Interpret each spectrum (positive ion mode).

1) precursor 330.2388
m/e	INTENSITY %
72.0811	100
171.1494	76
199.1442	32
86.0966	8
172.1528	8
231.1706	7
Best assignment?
Likely formula C16H31N3O4 ([M+H]+, ion C16H32N3O4+). Estimated probability 0.99. Retention 2.1 min.
Chance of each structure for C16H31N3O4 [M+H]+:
- Val-Val-Leu, CC(C)CC(NC(=O)C(NC(=O)C(N)C(C)C)C(C)C)C(=O)O (0.29)
- Val-Val-Ile, CCC(C)C(NC(=O)C(NC(=O)C(N)C(C)C)C(C)C)C(=O)O (0.18)
- not listed (0.53)
Assigned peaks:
- 72.0811 C4H10N+
- 86.0966 C5H12N+
- 171.1494 C9H19N2O+ (C7H13NO3 lost)
- 199.1442 C10H19N2O2+ (C6H13NO2 lost)
- 231.1706 C11H23N2O3+ (C5H9NO lost)

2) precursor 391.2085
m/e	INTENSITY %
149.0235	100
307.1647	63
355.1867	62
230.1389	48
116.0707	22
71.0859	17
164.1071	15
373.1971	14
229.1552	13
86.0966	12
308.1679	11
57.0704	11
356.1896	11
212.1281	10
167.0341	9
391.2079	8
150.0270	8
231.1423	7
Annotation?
Likely formula C17H30N2O8 ([M+H]+, ion C17H31N2O8+). Class: Carboxylic acids and derivatives. This scan alone may not settle the call. Estimated probability 0.91. Retention 1.5 min.
Chance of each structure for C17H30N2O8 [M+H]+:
- CC(C)CC(NCC(=O)C(O)C(O)C(O)CO)C(=O)N1CCCC1C(=O)O (in silico) (0.13)
- not listed (0.87)
Assigned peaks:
- 57.0704 C4H9+
- 71.0859 C5H11+
- 86.0966 C5H12N+
- 116.0707 C5H10NO2+
- 149.0235 C8H5O3+
- 164.1071 C10H14NO+
- 167.0341 C8H7O4+
- 212.1281 C11H18NO3+ (C6H13NO5 lost)
- 229.1552 C11H21N2O3+ (C6H10O5 lost)
- 230.1389 C11H20NO4+ (C6H11NO4 lost)
- 307.1647 C16H23N2O4+ (CH8O4 lost)
- 355.1867 C17H27N2O6+ (2 H2O lost)
- 373.1971 C17H29N2O7+ (H2O lost)
- 391.2079 C17H31N2O8+ (precursor)

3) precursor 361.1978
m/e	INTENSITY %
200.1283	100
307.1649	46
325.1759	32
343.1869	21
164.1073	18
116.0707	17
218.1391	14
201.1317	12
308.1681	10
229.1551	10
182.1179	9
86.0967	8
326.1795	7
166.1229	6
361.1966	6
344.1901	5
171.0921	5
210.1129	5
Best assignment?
Likely formula C16H28N2O7 ([M+H]+, ion C16H29N2O7+). Class: Carboxylic acids and derivatives. Estimated probability 0.78. Retention 1.6 min.
Assigned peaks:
- 86.0967 C5H12N+
- 116.0707 C5H10NO2+
- 164.1073 C10H14NO+ (C6H15NO6 lost)
- 166.1229 C10H16NO+ (C6H13NO6 lost)
- 171.0921 C11H11N2+ (C5H18O7 lost)
- 182.1179 C10H16NO2+ (C6H13NO5 lost)
- 200.1283 C10H18NO3+ (C6H11NO4 lost)
- 210.1129 C11H16NO3+ (C5H13NO4 lost)
- 218.1391 C10H20NO4+ (C6H9NO3 lost)
- 229.1551 C11H21N2O3+ (C5H8O4 lost)
- 307.1649 C16H23N2O4+ (3 H2O lost)
- 325.1759 C16H25N2O5+ (2 H2O lost)
- 343.1869 C16H27N2O6+ (H2O lost)
- 361.1966 C16H29N2O7+ (precursor)

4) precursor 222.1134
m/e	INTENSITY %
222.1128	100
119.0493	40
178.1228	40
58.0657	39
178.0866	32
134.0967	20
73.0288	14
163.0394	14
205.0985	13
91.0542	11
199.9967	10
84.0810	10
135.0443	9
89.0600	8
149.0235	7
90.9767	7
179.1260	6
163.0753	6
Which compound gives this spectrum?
Ion formula probably C12H16NO3+. Estimated probability 0.70. Retention 1.7 min.
Assigned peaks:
- 58.0657 C3H8N+ (C9H8O3 lost)
- 73.0288 C3H5O2+ (C9H11NO lost)
- 84.0810 C5H10N+ (C7H6O3 lost)
- 91.0542 C7H7+ (C5H9NO3 lost)
- 119.0493 C8H7O+ (C4H9NO2 lost)
- 134.0967 C9H12N+ (C3H4O3 lost)
- 135.0443 C8H7O2+ (C4H9NO lost)
- 149.0235 C8H5O3+ (C4H11N lost)
- 163.0394 C9H7O3+ (C3H9N lost)
- 163.0753 C10H11O2+ (C2H5NO lost)
- 178.0866 C10H12NO2+ (C2H4O lost)
- 178.1228 C11H16NO+ (CO2 lost)
- 222.1128 C12H16NO3+ (precursor)

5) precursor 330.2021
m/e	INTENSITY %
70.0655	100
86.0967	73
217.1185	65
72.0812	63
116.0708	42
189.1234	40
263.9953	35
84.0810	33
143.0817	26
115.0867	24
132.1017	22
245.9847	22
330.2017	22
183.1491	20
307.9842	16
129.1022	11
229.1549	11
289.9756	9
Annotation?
Ion formula probably C15H28N3O5+. Estimated probability 0.78. Retention 1.3 min.
Chance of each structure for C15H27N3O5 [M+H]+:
- Ile-Pro-Thr, CCC(C)C(N)C(=O)N1CCCC1C(=O)NC(C(=O)O)C(C)O (0.07)
- Leu-Pro-Thr, CC(C)CC(N)C(=O)N1CCCC1C(=O)NC(C(=O)O)C(C)O (0.03)
- not listed (0.90)
Assigned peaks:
- 70.0655 C4H8N+
- 72.0812 C4H10N+
- 84.0810 C5H10N+
- 86.0967 C5H12N+
- 115.0867 C5H11N2O+
- 116.0708 C5H10NO2+
- 129.1022 C6H13N2O+
- 132.1017 C6H14NO2+ (C9H14N2O3 lost)
- 143.0817 C6H11N2O2+ (C9H17NO3 lost)
- 183.1491 C10H19N2O+ (C5H9NO4 lost)
- 189.1234 C8H17N2O3+ (C7H11NO2 lost)
- 217.1185 C9H17N2O4+ (C6H11NO lost)
- 229.1549 C11H21N2O3+ (C4H7NO2 lost)
- 330.2017 C15H28N3O5+ (precursor)

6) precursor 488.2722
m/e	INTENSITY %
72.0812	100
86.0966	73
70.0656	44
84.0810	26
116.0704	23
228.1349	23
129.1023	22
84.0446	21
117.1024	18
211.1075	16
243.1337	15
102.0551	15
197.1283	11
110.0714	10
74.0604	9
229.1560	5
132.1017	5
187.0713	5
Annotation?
Likely formula C21H37N5O8 ([M+H]+, ion C21H38N5O8+). Estimated probability 0.90. Retention 1.8 min.
Chance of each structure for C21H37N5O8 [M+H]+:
- CC(C)CC(NC(=O)C(CCC(=O)O)NC(=O)C(CCC(N)=O)NC(=O)C(N)C(C)C)C(=O)O (in silico) (0.09)
- CCC(C)C(NC(=O)C(CCC(=O)O)NC(=O)C(CCC(N)=O)NC(=O)C(N)C(C)C)C(=O)O (in silico) (0.04)
- not listed (0.87)
Assigned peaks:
- 70.0656 C4H8N+
- 72.0812 C4H10N+
- 74.0604 C3H8NO+
- 84.0446 C4H6NO+
- 84.0810 C5H10N+
- 86.0966 C5H12N+
- 102.0551 C4H8NO2+
- 110.0714 C5H8N3+
- 116.0704 C5H10NO2+
- 117.1024 C5H13N2O+
- 129.1023 C6H13N2O+
- 132.1017 C6H14NO2+
- 187.0713 C7H11N2O4+
- 197.1283 C10H17N2O2+
- 211.1075 C10H15N2O3+
- 228.1349 C10H18N3O3+
- 229.1560 C11H21N2O3+
- 243.1337 C11H19N2O4+

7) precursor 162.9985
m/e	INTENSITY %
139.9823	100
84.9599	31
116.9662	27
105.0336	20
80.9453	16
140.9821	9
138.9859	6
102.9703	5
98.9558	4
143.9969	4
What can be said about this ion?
Likely inorganic or metal-containing ion. Estimated probability 0.80. Retention 1.2 min.

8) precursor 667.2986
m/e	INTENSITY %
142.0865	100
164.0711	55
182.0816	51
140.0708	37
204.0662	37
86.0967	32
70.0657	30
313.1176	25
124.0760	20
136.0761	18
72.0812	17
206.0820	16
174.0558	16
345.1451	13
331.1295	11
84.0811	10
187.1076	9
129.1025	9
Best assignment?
Ion formula probably C34H43N4O10+. Estimated probability 0.59. Retention 2.4 min.
Assigned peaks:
- 70.0657 C4H8N+
- 72.0812 C4H10N+
- 84.0811 C5H10N+
- 86.0967 C5H12N+
- 124.0760 C7H10NO+
- 129.1025 C6H13N2O+
- 136.0761 C8H10NO+
- 140.0708 C7H10NO2+
- 142.0865 C7H12NO2+
- 164.0711 C9H10NO2+
- 174.0558 C10H8NO2+
- 182.0816 C9H12NO3+
- 187.1076 C8H15N2O3+
- 204.0662 C11H10NO3+
- 206.0820 C11H12NO3+
- 313.1176 C17H17N2O4+
- 331.1295 C17H19N2O5+
- 345.1451 C18H21N2O5+

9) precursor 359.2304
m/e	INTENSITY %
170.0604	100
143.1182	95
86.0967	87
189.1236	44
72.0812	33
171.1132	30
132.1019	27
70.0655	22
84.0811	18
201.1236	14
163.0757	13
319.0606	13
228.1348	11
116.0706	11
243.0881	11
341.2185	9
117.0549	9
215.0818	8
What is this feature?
Likely formula C16H30N4O5 ([M+H]+, ion C16H31N4O5+). Class: Polypeptides. This scan alone may not settle the call. Estimated probability 0.85. Retention 2.4 min.
Assigned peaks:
- 70.0655 C4H8N+
- 72.0812 C4H10N+
- 84.0811 C5H10N+
- 86.0967 C5H12N+
- 116.0706 C5H10NO2+
- 117.0549 C5H9O3+
- 132.1019 C6H14NO2+
- 143.1182 C7H15N2O+
- 163.0757 C10H11O2+ (C6H20N4O3 lost)
- 170.0604 C11H8NO+ (C5H23N3O4 lost)
- 171.1132 C8H15N2O2+ (C8H16N2O3 lost)
- 189.1236 C8H17N2O3+ (C8H14N2O2 lost)
- 201.1236 C9H17N2O3+ (C7H14N2O2 lost)
- 228.1348 C10H18N3O3+ (C6H13NO2 lost)
- 341.2185 C16H29N4O4+ (H2O lost)

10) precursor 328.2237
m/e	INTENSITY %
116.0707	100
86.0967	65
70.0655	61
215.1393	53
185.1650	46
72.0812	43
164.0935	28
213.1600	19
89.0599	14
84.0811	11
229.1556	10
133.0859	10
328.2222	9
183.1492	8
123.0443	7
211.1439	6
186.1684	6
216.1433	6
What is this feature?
Tentatively Leu-Val-Pro, CC(C)CC(N)C(=O)NC(C(=O)N1CCCC1C(=O)O)C(C)C or a related isomer (C16H29N3O4, [M+H]+). Class: Carboxylic acids and derivatives. Estimated probability 0.51. Retention 1.9 min.
Chance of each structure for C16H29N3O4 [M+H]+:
- Ile-Val-Pro, CCC(C)C(N)C(=O)NC(C(=O)N1CCCC1C(=O)O)C(C)C (0.14)
- Leu-Val-Pro, CC(C)CC(N)C(=O)NC(C(=O)N1CCCC1C(=O)O)C(C)C (0.06)
- Val-Ile-Pro, CCC(C)C(NC(=O)C(N)C(C)C)C(=O)N1CCCC1C(=O)O (0.06)
- not listed (0.74)
Assigned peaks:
- 70.0655 C4H8N+
- 72.0812 C4H10N+
- 84.0811 C5H10N+
- 86.0967 C5H12N+
- 116.0707 C5H10NO2+
- 123.0443 C7H7O2+
- 183.1492 C10H19N2O+ (C6H11NO3 lost)
- 185.1650 C10H21N2O+ (C6H9NO3 lost)
- 211.1439 C11H19N2O2+ (C5H11NO2 lost)
- 213.1600 C11H21N2O2+ (C5H9NO2 lost)
- 215.1393 C10H19N2O3+ (C6H11NO lost)
- 229.1556 C11H21N2O3+ (C5H9NO lost)
- 328.2222 C16H30N3O4+ (precursor)

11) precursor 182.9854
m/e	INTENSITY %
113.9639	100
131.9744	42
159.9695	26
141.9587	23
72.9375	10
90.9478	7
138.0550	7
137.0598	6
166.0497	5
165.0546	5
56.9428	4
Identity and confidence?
Likely inorganic or metal-containing ion. Estimated probability 0.80. Retention 1.5 min.

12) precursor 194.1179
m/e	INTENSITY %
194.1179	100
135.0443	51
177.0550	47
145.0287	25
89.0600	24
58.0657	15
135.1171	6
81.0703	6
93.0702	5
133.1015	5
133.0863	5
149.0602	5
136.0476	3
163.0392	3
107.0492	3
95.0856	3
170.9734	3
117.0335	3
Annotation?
Ion formula probably C11H16NO2+. Estimated probability 0.79. Retention 2.5 min.
Chance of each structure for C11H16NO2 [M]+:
- (4-carboxyphenyl)methyl-trimethylazanium, C[N+](C)(C)Cc1ccc(C(=O)O)cc1 (0.16)
- not listed (0.84)
Assigned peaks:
- 58.0657 C3H8N+ (C8H8O2 lost)
- 81.0703 C6H9+ (C5H7NO2 lost)
- 93.0702 C7H9+ (C4H7NO2 lost)
- 95.0856 C7H11+ (C4H5NO2 lost)
- 107.0492 C7H7O+ (C4H9NO lost)
- 117.0335 C8H5O+ (C3H11NO lost)
- 133.1015 C10H13+ (CH3NO2 lost)
- 135.0443 C8H7O2+ (C3H9N lost)
- 135.1171 C10H15+ (CHNO2 lost)
- 149.0602 C9H9O2+ (C2H7N lost)
- 194.1179 C11H16NO2+ (precursor)

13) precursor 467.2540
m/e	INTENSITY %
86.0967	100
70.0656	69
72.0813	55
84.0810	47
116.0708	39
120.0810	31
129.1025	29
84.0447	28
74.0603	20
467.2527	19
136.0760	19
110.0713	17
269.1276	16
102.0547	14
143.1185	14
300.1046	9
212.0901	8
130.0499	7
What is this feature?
Ion formula probably C22H35N4O7+. Estimated probability 0.56. Retention 2.0 min.
Assigned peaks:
- 70.0656 C4H8N+
- 72.0813 C4H10N+
- 74.0603 C3H8NO+
- 84.0447 C4H6NO+
- 84.0810 C5H10N+
- 86.0967 C5H12N+
- 102.0547 C4H8NO2+
- 110.0713 C5H8N3+
- 116.0708 C5H10NO2+
- 120.0810 C8H10N+
- 129.1025 C6H13N2O+
- 130.0499 C5H8NO3+
- 136.0760 C8H10NO+
- 143.1185 C7H15N2O+
- 269.1276 C13H19NO5+•
- 467.2527 C22H35N4O7+ (precursor)

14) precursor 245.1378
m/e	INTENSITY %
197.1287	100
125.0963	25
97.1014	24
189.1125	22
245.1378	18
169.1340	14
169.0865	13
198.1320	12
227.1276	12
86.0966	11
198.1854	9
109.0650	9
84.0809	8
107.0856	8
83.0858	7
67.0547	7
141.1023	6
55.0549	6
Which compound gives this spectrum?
Losses from the precursor: H2O to 227.1276. By mass alone: 107.0856 C8H11+, 97.1014 C7H13+, 86.0966 C5H12N+, 84.0809 C5H10N+, 83.0858 C6H11+, 67.0547 C5H7+, 55.0549 C4H7+. Retention 2.7 min.

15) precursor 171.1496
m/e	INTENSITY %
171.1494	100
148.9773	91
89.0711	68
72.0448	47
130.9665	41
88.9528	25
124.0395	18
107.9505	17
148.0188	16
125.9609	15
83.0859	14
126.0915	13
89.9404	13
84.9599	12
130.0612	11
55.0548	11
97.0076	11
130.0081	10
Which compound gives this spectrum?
Likely formula C9H18N2O ([M+H]+, ion C9H19N2O+). Some main peaks are unassigned, so the spectrum may be mixed. Retention 1.5 min.

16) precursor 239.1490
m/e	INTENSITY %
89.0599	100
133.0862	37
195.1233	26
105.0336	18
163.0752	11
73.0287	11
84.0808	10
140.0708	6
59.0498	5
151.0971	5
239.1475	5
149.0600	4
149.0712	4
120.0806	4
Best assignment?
By mass alone: 89.0599 C4H9O2+, 84.0808 C5H10N+, 59.0498 C3H7O+. Commonly read as 89.0599 (polyethylene glycol unit), though other structures fit. Retention 1.4 min.

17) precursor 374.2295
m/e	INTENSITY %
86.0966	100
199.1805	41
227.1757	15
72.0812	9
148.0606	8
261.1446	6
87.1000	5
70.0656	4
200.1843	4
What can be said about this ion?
Tentatively Ile-Ile-Glu, CCC(C)C(N)C(=O)NC(C(=O)NC(CCC(=O)O)C(=O)O)C(C)CC or a related isomer (C17H31N3O6, [M+H]+). Estimated probability 0.51. Retention 1.3 min.
Chance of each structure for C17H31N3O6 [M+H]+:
- Ile-Ile-Glu, CCC(C)C(N)C(=O)NC(C(=O)NC(CCC(=O)O)C(=O)O)C(C)CC (0.17)
- Leu-Leu-Glu, CC(C)CC(N)C(=O)NC(CC(C)C)C(=O)NC(CCC(=O)O)C(=O)O (0.10)
- Ile-Leu-Glu, CCC(C)C(N)C(=O)NC(CC(C)C)C(=O)NC(CCC(=O)O)C(=O)O (0.07)
- Leu-Ile-Glu, CCC(C)C(NC(=O)C(N)CC(C)C)C(=O)NC(CCC(=O)O)C(=O)O (0.05)
- not listed (0.61)
Assigned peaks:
- 70.0656 C4H8N+
- 72.0812 C4H10N+
- 86.0966 C5H12N+
- 148.0606 C5H10NO4+
- 199.1805 C11H23N2O+ (C6H9NO5 lost)
- 227.1757 C12H23N2O2+ (C5H9NO4 lost)
- 261.1446 C11H21N2O5+ (C6H11NO lost)

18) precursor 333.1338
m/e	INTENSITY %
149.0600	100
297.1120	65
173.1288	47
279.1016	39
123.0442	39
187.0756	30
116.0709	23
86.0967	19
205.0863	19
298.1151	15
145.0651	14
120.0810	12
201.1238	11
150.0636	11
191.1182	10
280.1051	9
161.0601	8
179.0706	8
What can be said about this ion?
Losses from the precursor: 2 H2O to 297.1120, 3 H2O to 279.1016, C6H10O4 to 187.0756. By mass alone: 120.0810 C8H10N+, 116.0709 C5H10NO2+, 86.0967 C5H12N+. Commonly read as 86.0967 (leucine or isoleucine immonium), though other structures fit. Retention 2.2 min.

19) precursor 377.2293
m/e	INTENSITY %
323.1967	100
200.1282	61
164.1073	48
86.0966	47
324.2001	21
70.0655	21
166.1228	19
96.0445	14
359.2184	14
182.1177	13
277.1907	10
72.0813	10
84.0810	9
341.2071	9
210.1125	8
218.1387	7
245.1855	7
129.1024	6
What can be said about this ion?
Likely formula C17H32N2O7 ([M+H]+, ion C17H33N2O7+). Class: Carboxylic acids and derivatives. Estimated probability 0.90. Retention 1.8 min.
Assigned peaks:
- 70.0655 C4H8N+
- 72.0813 C4H10N+
- 84.0810 C5H10N+
- 86.0966 C5H12N+
- 96.0445 C5H6NO+
- 129.1024 C6H13N2O+
- 164.1073 C10H14NO+
- 166.1228 C10H16NO+
- 182.1177 C10H16NO2+ (C7H17NO5 lost)
- 200.1282 C10H18NO3+ (C7H15NO4 lost)
- 218.1387 C10H20NO4+ (C7H13NO3 lost)
- 245.1855 C12H25N2O3+ (C5H8O4 lost)
- 277.1907 C16H25N2O2+ (CH8O5 lost)
- 323.1967 C17H27N2O4+ (3 H2O lost)
- 341.2071 C17H29N2O5+ (2 H2O lost)
- 359.2184 C17H31N2O6+ (H2O lost)

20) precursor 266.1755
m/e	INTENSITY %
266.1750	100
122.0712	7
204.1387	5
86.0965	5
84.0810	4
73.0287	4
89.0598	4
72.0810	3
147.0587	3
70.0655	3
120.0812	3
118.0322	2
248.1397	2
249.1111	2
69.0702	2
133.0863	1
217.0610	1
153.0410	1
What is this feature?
Ion formula probably C15H24NO3+. Estimated probability 0.53. Retention 2.1 min.
Assigned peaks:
- 69.0702 C5H9+ (C10H15NO3 lost)
- 70.0655 C4H8N+ (C11H16O3 lost)
- 72.0810 C4H10N+ (C11H14O3 lost)
- 73.0287 C3H5O2+ (C12H19NO lost)
- 84.0810 C5H10N+ (C10H14O3 lost)
- 86.0965 C5H12N+ (C10H12O3 lost)
- 120.0812 C8H10N+ (C7H14O3 lost)
- 204.1387 C13H18NO+ (C2H6O2 lost)
- 248.1397 C15H20O3+•
- 266.1750 C15H24NO3+ (precursor)

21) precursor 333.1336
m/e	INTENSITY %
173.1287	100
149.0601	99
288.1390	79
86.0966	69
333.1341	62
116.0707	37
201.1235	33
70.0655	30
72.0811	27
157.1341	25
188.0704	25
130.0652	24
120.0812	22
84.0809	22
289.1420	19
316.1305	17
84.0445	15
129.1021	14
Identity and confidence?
By mass alone: 157.1341 C8H17N2O+, 130.0652 C9H8N+, 120.0812 C8H10N+, 116.0707 C5H10NO2+, 86.0966 C5H12N+, 84.0809 C5H10N+, 84.0445 C4H6NO+, 72.0811 C4H10N+, 70.0655 C4H8N+. Commonly read as 130.0652 (indole methylene), 120.0812 (phenylalanine immonium), 86.0966 (leucine or isoleucine immonium), though other structures fit. Retention 1.8 min.

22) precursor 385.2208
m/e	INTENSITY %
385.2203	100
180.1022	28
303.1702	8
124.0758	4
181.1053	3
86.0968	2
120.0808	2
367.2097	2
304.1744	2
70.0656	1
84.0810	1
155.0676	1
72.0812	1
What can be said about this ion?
Ion formula probably C18H34NaO7+. Another ion of the same compound would help confirm this. Retention 2.7 min.

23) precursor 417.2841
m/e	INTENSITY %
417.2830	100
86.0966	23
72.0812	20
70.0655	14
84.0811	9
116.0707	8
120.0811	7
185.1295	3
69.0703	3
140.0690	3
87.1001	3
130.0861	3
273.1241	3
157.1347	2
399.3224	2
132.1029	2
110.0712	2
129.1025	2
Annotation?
By mass alone: 157.1347 C8H17N2O+, 132.1029 C6H14NO2+, 120.0811 C8H10N+, 116.0707 C5H10NO2+, 110.0712 C5H8N3+, 86.0966 C5H12N+, 84.0811 C5H10N+, 72.0812 C4H10N+, 70.0655 C4H8N+, 69.0703 C5H9+. Commonly read as 120.0811 (phenylalanine immonium), 86.0966 (leucine or isoleucine immonium), 84.0811 (lysine or pipecolate immonium), though other structures fit. Retention 2.5 min.

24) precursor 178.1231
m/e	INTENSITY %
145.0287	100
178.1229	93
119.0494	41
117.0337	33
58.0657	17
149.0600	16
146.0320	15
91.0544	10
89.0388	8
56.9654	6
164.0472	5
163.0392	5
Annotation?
Likely formula C11H16NO ([M]+, ion C11H16NO+). Retention 2.4 min.

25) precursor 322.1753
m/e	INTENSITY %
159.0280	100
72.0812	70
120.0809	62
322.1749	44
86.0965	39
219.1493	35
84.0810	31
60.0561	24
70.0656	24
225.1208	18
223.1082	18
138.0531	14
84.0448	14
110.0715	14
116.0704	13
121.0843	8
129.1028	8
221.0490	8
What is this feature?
Tentatively Val-Phe-Gly, CC(C)C(N)C(=O)NC(Cc1ccccc1)C(=O)NCC(=O)O or a related isomer (C16H23N3O4, [M+H]+). This scan alone may not settle the call. Estimated probability 0.52. Retention 1.5 min.
Chance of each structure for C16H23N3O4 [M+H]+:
- Val-Phe-Gly, CC(C)C(N)C(=O)NC(Cc1ccccc1)C(=O)NCC(=O)O (0.52)
- not listed (0.48)
Assigned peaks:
- 70.0656 C4H8N+
- 72.0812 C4H10N+
- 84.0448 C4H6NO+
- 84.0810 C5H10N+
- 86.0965 C5H12N+
- 110.0715 C5H8N3+
- 116.0704 C5H10NO2+
- 120.0809 C8H10N+
- 129.1028 C6H13N2O+ (C10H11NO3 lost)
- 159.0280 C4H5N3O4+•
- 219.1493 C13H19N2O+ (C3H5NO3 lost)
- 223.1082 C11H15N2O3+ (C5H9NO lost)
- 322.1749 C16H24N3O4+ (precursor)

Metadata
Sample origin: Mus musculus
Acquired on: Q Exactive
Study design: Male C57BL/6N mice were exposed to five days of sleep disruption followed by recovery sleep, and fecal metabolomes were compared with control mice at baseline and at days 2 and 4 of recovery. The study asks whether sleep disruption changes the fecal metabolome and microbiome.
Strain: C57BL/6N
Material: feces
Method: C18 UHPLC, Q Exactive, positive mode
Study: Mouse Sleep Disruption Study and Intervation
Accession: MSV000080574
